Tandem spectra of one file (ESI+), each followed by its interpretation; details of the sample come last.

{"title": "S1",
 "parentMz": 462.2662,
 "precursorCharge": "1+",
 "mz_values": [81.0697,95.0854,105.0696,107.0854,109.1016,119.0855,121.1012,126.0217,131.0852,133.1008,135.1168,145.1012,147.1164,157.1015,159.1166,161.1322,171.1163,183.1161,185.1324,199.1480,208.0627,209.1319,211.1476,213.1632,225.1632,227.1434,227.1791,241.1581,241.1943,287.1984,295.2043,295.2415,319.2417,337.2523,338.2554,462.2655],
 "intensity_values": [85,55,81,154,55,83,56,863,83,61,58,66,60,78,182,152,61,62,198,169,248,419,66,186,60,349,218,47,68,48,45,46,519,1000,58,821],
 "ion": ["C6H9+","C7H11+","C8H9+","C8H11+","C8H13+","C9H11+","C9H13+","C2H8NO3S+","C10H11+","C10H13+","C10H15+","C11H13+","C11H15+","C12H13+","C12H15+","C12H17+","C13H15+","C14H15+","C14H17+","C15H19+","C7H14NO4S+","C16H17+","C16H19+","C16H21+","C17H21+","C16H19O+","C17H23+","C17H21O+","C18H25+","","C21H27O+","C22H31+","C24H31+","C24H33O+","","C26H40NO4S+ precursor"]}
Annotation: Tentative composition C26H40NO4S+. Estimated probability 0.64. Elutes at 4.4 min.

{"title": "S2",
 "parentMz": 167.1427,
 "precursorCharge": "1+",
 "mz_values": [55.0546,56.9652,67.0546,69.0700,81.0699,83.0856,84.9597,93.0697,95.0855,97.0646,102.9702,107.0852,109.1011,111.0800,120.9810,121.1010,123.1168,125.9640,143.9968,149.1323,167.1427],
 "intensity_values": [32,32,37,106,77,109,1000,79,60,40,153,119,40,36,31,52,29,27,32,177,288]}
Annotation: Composition C11H19O+; not identified further. Much of the strong signal is not assigned to this ion. Elutes at 4.4 min.

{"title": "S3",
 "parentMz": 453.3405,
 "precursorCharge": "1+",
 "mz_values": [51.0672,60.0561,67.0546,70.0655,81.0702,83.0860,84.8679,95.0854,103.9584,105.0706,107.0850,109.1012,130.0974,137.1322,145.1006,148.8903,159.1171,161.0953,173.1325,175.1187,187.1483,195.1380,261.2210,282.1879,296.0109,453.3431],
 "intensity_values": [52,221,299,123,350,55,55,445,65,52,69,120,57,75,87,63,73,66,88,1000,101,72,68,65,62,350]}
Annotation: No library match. Formula: undetermined. Low-mass fragments fit 173.1325 C13H17+, 159.1171 C12H15+, 145.1006 C11H13+, 137.1322 C10H17+, 130.0974 C5H12N3O+, 109.1012 C8H13+, 107.0850 C8H11+, 95.0854 C7H11+, 83.0860 C6H11+, 81.0702 C6H9+, 70.0655 C4H8N+, 67.0546 C5H7+. Elutes at 4.4 min.

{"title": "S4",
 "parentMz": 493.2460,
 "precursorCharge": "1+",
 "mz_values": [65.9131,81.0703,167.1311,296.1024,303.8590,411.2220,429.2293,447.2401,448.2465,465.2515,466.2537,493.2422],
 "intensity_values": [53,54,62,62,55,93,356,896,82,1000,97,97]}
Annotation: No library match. Formula: undetermined. Neutral losses: CO to 465.2515, CH2O2 to 447.2401, CH2O2 + H2O to 429.2293. Low-mass fragments fit 81.0703 C6H9+. Elutes at 4.5 min.

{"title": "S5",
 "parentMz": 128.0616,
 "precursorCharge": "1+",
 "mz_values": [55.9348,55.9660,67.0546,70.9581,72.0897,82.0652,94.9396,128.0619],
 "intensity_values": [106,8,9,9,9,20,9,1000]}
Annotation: Reads as inorganic or metal-containing ion. A better scan would help confirm this. Estimated probability 0.78. Elutes at 4.5 min.

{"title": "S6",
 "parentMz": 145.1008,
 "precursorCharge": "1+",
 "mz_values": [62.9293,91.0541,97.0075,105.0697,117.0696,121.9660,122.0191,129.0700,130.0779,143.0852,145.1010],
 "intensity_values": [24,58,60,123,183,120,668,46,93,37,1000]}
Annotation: Composition C11H13+; not identified further. A better scan would help confirm this. Elutes at 4.5 min.

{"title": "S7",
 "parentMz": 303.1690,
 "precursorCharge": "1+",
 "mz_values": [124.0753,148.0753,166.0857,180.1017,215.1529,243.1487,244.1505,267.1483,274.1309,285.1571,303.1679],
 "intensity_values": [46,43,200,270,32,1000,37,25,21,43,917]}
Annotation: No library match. Candidate ion formulas, none certain: C17H23N2O3+ (score 0.88, explains 76%). Top candidate: [M+H]+ of C17H22N2O3. Assuming C17H23N2O3+: fragment formulas: 243.1487 C15H19N2O+, 180.1017 C10H14NO2+, 166.0857 C9H12NO2+, 148.0753 C9H10NO+, 124.0753 C7H10NO+. Neutral losses: C2H4O2 to 243.1487. Elutes at 4.5 min.

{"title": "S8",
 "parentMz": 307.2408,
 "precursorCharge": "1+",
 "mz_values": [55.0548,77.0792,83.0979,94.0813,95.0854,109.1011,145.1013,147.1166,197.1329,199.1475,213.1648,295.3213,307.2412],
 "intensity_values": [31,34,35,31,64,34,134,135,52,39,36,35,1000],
 "ion": ["C4H7+","","","","C7H11+","C8H13+","C11H13+","C11H15+","C15H17+","C15H19+","","","C23H31+ precursor"]}
Annotation: Tentative composition C23H31+. Another ion of the same compound would help confirm this. Estimated probability 0.59. Elutes at 4.7 min.

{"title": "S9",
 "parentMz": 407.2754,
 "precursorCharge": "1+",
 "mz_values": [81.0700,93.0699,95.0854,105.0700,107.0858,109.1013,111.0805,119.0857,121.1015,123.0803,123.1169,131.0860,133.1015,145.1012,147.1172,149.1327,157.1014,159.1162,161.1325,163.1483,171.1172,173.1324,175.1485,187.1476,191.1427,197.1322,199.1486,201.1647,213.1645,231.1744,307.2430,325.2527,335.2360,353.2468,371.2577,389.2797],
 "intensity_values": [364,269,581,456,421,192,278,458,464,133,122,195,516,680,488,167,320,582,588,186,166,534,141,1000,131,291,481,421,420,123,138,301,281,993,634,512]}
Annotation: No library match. Formula: undetermined. Low-mass fragments fit 173.1324 C13H17+, 171.1172 C13H15+, 163.1483 C12H19+, 161.1325 C12H17+, 159.1162 C12H15+, 157.1014 C12H13+, 149.1327 C11H17+, 147.1172 C11H15+, 145.1012 C11H13+, 133.1015 C10H13+, 131.0860 C10H11+, 123.1169 C9H15+, 123.0803 C8H11O+, 121.1015 C9H13+, 119.0857 C9H11+, 111.0805 C7H11O+, 109.1013 C8H13+, 107.0858 C8H11+, 105.0700 C8H9+, 95.0854 C7H11+, 93.0699 C7H9+, 81.0700 C6H9+. Elutes at 4.7 min.

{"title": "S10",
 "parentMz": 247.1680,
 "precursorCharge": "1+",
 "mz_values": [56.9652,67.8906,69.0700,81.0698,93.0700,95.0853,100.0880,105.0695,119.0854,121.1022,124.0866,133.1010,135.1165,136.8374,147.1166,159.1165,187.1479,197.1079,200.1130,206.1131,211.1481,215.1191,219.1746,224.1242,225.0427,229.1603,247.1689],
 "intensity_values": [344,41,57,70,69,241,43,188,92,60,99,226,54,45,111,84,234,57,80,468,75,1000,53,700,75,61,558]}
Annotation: Composition C16H23O2+; not identified further. Much of the strong signal is not assigned to this ion. Elutes at 4.7 min.

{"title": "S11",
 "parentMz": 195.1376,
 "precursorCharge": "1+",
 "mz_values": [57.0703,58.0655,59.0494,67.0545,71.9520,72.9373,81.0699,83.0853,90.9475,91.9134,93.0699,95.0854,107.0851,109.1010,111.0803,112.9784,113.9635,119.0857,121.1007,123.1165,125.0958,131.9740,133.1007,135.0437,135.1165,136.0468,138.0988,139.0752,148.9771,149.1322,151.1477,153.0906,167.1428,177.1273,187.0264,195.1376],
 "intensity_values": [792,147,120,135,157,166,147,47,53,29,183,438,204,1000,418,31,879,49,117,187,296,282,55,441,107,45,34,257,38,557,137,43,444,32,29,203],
 "ion": ["C4H9+","","C3H7O+","C5H7+","","","C6H9+","C6H11+","","","C7H9+","C7H11+","C8H11+","C8H13+","C7H11O+","","","C9H11+","C9H13+","C9H15+","C8H13O+","","C10H13+","","C10H15+","","","C8H11O2+","","C11H17+","C11H19+","C9H13O2+","C11H19O+","","","C12H19O2+ precursor"]}
Annotation: C12H19O2+; most likely C12H18O2 as [M+H]+. No structure assigned. Estimated probability 0.73. Elutes at 4.8 min.

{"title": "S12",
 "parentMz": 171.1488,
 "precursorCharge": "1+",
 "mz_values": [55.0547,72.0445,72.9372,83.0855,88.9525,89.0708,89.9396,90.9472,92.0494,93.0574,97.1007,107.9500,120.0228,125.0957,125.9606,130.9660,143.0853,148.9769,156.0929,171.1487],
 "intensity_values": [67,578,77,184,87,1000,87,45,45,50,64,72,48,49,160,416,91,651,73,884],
 "ion": ["C4H7+","C3H6NO+","","C6H11+","","C3H9N2O+","","","C6H6N+","","C7H13+","","","C8H13O+","","","","","","C9H19N2O+ precursor"]}
Annotation: Tentatively 3-Cyclohexyl-1,1-dimethylurea, CN(C)C(=O)NC1CCCCC1 (C9H18N2O, [M+H]+). Estimated probability 0.59. Elutes at 4.8 min.
Chance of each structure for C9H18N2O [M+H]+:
3-Cyclohexyl-1,1-dimethylurea, CN(C)C(=O)NC1CCCCC1: 0.59
not listed: 0.41

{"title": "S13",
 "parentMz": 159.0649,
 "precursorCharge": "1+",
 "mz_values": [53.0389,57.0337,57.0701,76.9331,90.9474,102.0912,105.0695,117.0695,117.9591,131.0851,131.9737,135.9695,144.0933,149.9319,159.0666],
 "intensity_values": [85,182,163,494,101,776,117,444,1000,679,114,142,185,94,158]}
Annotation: Reads as inorganic or metal-containing ion. A better scan would help confirm this. Estimated probability 0.78. Elutes at 4.9 min.

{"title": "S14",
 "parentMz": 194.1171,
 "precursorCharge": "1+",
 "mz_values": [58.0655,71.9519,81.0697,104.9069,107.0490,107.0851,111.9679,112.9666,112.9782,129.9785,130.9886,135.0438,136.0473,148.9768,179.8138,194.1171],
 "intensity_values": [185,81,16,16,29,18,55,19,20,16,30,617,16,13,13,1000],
 "ion": ["C3H8N+","","","","C7H7O+","","","","","","","C8H7O2+","","","","C11H16NO2+ precursor"]}
Annotation: C11H16NO2+; most likely C11H16NO2 as [M]+. No structure assigned. Estimated probability 0.80. Elutes at 4.9 min.
Chance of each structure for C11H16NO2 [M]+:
(4-carboxyphenyl)methyl-trimethylazanium, C[N+](C)(C)Cc1ccc(C(=O)O)cc1: 0.48
(3-carboxyphenyl)methyl-trimethylazanium, C[N+](C)(C)Cc1cccc(C(=O)O)c1: 0.03
not listed: 0.49

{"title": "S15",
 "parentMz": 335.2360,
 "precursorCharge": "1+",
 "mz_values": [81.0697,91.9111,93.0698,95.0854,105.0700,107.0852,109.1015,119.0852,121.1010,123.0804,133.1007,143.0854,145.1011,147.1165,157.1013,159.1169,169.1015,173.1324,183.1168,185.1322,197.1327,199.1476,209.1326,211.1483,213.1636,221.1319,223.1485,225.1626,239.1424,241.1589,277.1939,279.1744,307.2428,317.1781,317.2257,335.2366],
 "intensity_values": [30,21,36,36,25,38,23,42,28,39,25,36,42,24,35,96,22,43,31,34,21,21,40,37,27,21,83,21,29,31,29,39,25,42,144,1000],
 "ion": ["C6H9+","","C7H9+","C7H11+","C8H9+","C8H11+","C8H13+","C9H11+","C9H13+","C8H11O+","C10H13+","C11H11+","C11H13+","C11H15+","C12H13+","C12H15+","C13H13+","C13H17+","C14H15+","C14H17+","C15H17+","C15H19+","C16H17+","C16H19+","C16H21+","C17H17+","C17H19+","C17H21+","C17H19O+","C17H21O+","C21H25+","C20H23O+","C23H31+","","C24H29+","C24H31O+ precursor"]}
Annotation: Composition C24H31O+; not identified further. A better scan would help confirm this. Estimated probability 0.95. Elutes at 4.9 min.

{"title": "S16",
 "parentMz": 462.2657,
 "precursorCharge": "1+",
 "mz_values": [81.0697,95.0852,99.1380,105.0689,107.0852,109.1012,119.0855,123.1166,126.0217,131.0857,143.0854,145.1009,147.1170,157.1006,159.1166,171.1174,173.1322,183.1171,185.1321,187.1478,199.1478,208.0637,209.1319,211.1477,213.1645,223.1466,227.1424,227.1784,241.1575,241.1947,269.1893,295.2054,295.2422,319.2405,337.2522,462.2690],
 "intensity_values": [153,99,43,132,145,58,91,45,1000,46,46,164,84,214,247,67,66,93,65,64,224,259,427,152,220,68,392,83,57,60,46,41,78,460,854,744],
 "ion": ["C6H9+","C7H11+","","C8H9+","C8H11+","C8H13+","C9H11+","C9H15+","C2H8NO3S+","C10H11+","C11H11+","C11H13+","C11H15+","C12H13+","C12H15+","C13H15+","C13H17+","C14H15+","C14H17+","C14H19+","C15H19+","C7H14NO4S+","C16H17+","C16H19+","","","C16H19O+","C17H23+","C17H21O+","C18H25+","C19H25O+","C21H27O+","C22H31+","C24H31+","C24H33O+","C26H40NO4S+ precursor"]}
Annotation: Tentative composition C26H40NO4S+. Estimated probability 0.64. Elutes at 4.9 min.

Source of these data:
Source: Mus musculus
Mass spectrometer: Q Exactive
Material: stool
Latitude and longitude as deposited: 42.06 N, 87.67 W
Extract: methanol-water (1:1)
Treatment: MV
Sleep: ad libitum
Time: necropsy
Method: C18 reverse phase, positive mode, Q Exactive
Strain: C57BL/6N
Data set: ONR Primary - Stool
